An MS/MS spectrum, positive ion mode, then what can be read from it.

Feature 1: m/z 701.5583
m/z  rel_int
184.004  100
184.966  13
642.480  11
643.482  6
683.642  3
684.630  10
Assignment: Ion formula probably C39H78N2O6P+. A better scan would help confirm this. Elutes at 46.0 min.

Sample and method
Organism: Homo sapiens
MS platform: LTQ Orbitrap Velos
Preparation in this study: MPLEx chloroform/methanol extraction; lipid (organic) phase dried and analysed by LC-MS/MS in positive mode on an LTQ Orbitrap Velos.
Time: 24 hours
Method: lipidomics, positive mode
Material: Calu-3 2B4 cells
Treatment: mock infection
Project: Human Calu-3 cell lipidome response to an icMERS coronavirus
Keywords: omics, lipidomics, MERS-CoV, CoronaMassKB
